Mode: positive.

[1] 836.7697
strong (>30%): 536.5468 537.5464 562.5643 563.5063 563.5656
medium (5-30%): 535.5414 [C36H71O2+] 549.4825 [C35H65O4+] 551.5013 [C35H67O4+] 561.5577 [C38H73O2+] 564.5828 565.5251 565.5811 577.5187 [C37H69O4+] 777.5795 819.8140
weak (<5%): 247.2323 266.2513 564.5045 591.5873 651.5295 653.6153 777.6205 819.7825
Call: Ion formula probably C52H102NO6+. RT 11.4 min.

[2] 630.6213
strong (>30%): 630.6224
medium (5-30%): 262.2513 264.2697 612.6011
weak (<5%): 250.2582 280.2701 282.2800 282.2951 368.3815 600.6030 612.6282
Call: Candidate ion formulas, none certain: C42H80NO2+, score 0.32. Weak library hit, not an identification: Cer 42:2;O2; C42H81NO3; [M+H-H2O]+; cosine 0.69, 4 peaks. RT 10.0 min.

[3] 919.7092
strong (>30%): 619.6055 620.6050 919.7226 [C57H100KO6+ (precursor)]
medium (5-30%): 604.5384 [C39H72O4+•] 618.5895 621.6171 [C41H81O3+] 622.6237 645.6174 [C43H81O3+] 646.6205 648.6374 902.8625
weak (<5%): 59.0624 576.5176 577.5159 578.5265 603.5357 [C39H71O4+] 617.5782 647.6295 837.6912
Call: Ion formula probably C57H100KO6+. RT 11.5 min.

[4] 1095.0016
strong (>30%): 1095.0033 [C71H132NO6+ (precursor)]
medium (5-30%): 599.5022 797.7361 [C53H97O4+] 1077.9792 [C71H129O6+ (loss of NH3)]
weak (<5%): 795.7218 [C53H95O4+] 799.7509 [C53H99O4+] 823.7525 1059.9680 1091.5037
Call: Ion formula probably C71H132NO6+. RT 12.1 min.

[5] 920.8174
strong (>30%): 598.4893 599.4943 601.5166 603.5331 [C39H71O4+] 604.5338 605.5479 [C39H73O4+] 619.5263 [C39H71O5+] 620.5327 [C39H72O5+•] 621.5350 [C38H71NO5+•] 623.4955 885.7877 [C57H105O6+ (loss of H2O + NH3)] 903.7470
medium (5-30%): 572.4765 573.4814 574.4905 [C37H66O4+•] 575.4997 [C37H67O4+] 577.5166 [C37H69O4+] 597.4841 600.5074 607.5568 618.5183 622.4896 624.5074 625.5051 [C37H69O7+] 631.5678 [C41H75O4+] 647.5491 648.5068 649.5120
Call: Ion formula probably C57H110NO7+. RT 9.8 min.

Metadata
Organism: Mus musculus
Strain: C57BL/6
Time: 24 weeks of age
Treatment: high-fat diet
Material: sciatic nerve
Dataset: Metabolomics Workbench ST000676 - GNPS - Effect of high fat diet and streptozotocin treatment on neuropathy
